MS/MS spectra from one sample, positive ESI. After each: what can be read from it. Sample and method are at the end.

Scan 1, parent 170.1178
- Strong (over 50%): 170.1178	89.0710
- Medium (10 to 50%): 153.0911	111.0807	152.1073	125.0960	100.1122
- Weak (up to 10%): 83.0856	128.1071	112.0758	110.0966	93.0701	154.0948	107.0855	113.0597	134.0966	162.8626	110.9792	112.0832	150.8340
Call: Ion C9H16NO2+, likely [M+H]+ of C9H15NO2; structure open. (p = 0.84). Observed at 0.9 min.
Assigned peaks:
m/z 83.0856 C6H11+ loss of C3H5NO2
m/z 93.0701 C7H9+ loss of C2H7NO2
m/z 100.1122 C6H14N+ loss of C3H2O2
m/z 107.0855 C8H11+ loss of CH5NO2
m/z 110.0966 C7H12N+ loss of C2H4O2
m/z 111.0807 C7H11O+ loss of C2H5NO
m/z 112.0758 C6H10NO+ loss of C3H6O
m/z 113.0597 C6H9O2+ loss of C3H7N
m/z 125.0960 C8H13O+ loss of CH3NO
m/z 128.1071 C7H14NO+ loss of C2H2O
m/z 134.0966 C9H12N+ loss of 2 H2O
m/z 152.1073 C9H14NO+ loss of H2O
m/z 153.0911 C9H13O2+ loss of NH3
m/z 170.1178 precursor

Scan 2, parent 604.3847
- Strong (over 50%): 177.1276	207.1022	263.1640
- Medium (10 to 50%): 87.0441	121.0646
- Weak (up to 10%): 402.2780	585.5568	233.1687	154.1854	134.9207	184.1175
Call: Likely Cc1cc(CCC(=O)OCCOCCOCCOC(=O)CCc2cc(C)c(O)c(C(C)(C)C)c2)cc(C(C)(C)C)c1O (C34H50O8, [M+NH4]+). (p = 0.83). Observed at 1.6 min.
Ranked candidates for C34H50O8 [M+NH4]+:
Cc1cc(CCC(=O)OCCOCCOCCOC(=O)CCc2cc(C)c(O)c(C(C)(C)C)c2)cc(C(C)(C)C)c1O (0.83)
none of these (0.17)
Assigned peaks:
m/z 87.0441 C4H7O2+
m/z 121.0646 C8H9O+
m/z 177.1276 C12H17O+ from *Cc1cc(C)c(O)c(C(C)(C)C)c1
m/z 207.1022 C12H15O3+
m/z 263.1640 C16H23O3+ from *CCOC(=O)CCc1cc(C)c(O)c(C(C)(C)C)c1

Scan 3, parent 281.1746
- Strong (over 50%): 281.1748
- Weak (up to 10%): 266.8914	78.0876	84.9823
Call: Tentative composition C16H25O4+. Observed at 0.6 min.

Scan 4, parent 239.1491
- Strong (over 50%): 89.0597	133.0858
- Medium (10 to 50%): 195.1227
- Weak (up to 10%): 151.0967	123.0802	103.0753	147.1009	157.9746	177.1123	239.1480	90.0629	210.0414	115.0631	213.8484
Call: Likely pentaethylene glycol, OCCOCCOCCOCCOCCO or a close isomer (C10H22O6, [M+H]+). (p = 0.79). Observed at 0.6 min.
Ranked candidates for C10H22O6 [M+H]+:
pentaethylene glycol, OCCOCCOCCOCCOCCO (0.44)
none of these (0.56)
Assigned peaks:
m/z 89.0597 C4H9O2+ loss of C6H14O4
m/z 103.0753 C5H11O2+ loss of C5H12O4
m/z 123.0802 C8H11O+ loss of C2H12O5
m/z 133.0858 C6H13O3+ loss of C4H10O3
m/z 151.0967 C6H15O4+ loss of C4H8O2
m/z 195.1227 C8H19O5+ loss of C2H4O
m/z 239.1480 precursor

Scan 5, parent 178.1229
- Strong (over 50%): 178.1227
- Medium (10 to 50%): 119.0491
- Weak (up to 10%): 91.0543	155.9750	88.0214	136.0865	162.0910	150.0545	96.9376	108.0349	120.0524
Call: Composition C11H16NO+; not identified further. A better scan would help confirm this. (p = 0.97). Observed at 0.6 min.
Ranked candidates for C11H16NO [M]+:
[(E)-2-(4-hydroxyphenyl)ethenyl]-trimethylazanium, C[N+](C)(C)C=Cc1ccc(O)cc1 (0.09)
trimethyl(phenacyl)azanium, C[N+](C)(C)CC(=O)c1ccccc1 (0.03)
none of these (0.88)
Assigned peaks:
m/z 91.0543 C7H7+ loss of C4H9NO
m/z 119.0491 C8H7O+ loss of C3H9N
m/z 162.0910 C10H12NO+ loss of CH4
m/z 178.1227 precursor

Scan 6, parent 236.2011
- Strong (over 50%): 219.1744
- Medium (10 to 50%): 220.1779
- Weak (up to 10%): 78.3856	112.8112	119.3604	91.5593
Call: Composition C15H26NO+; not identified further. (p = 1.00). Observed at 2.6 min.
Assigned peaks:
m/z 219.1744 C15H23O+ loss of NH3

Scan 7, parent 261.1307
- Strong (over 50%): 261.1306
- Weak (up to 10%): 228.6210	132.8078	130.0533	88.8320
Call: Composition C10H22NaO6+; not identified further. This ion alone may not settle the call. Observed at 2.7 min.

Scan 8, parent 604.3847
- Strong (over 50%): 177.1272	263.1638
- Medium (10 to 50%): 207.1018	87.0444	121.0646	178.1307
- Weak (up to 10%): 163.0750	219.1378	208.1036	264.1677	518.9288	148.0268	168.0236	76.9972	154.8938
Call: Likely Cc1cc(CCC(=O)OCCOCCOCCOC(=O)CCc2cc(C)c(O)c(C(C)(C)C)c2)cc(C(C)(C)C)c1O (C34H50O8, [M+NH4]+). Likely class: Benzene and substituted derivatives. (p = 0.85). Observed at 2.4 min.
Ranked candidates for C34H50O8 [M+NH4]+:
Cc1cc(CCC(=O)OCCOCCOCCOC(=O)CCc2cc(C)c(O)c(C(C)(C)C)c2)cc(C(C)(C)C)c1O (0.85)
none of these (0.15)
Assigned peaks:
m/z 87.0444 C4H7O2+
m/z 121.0646 C8H9O+
m/z 163.0750 C10H11O2+
m/z 177.1272 C12H17O+ from *Cc1cc(C)c(O)c(C(C)(C)C)c1
m/z 207.1018 C12H15O3+
m/z 219.1378 C14H19O2+ from *C(=O)CCc1cc(C)c(O)c(C(C)(C)C)c1
m/z 263.1638 C16H23O3+ from *CCOC(=O)CCc1cc(C)c(O)c(C(C)(C)C)c1

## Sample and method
MS platform: Q Exactive
Run details: run type: blank; method: HILIC positive DDA Q Exactive
Study: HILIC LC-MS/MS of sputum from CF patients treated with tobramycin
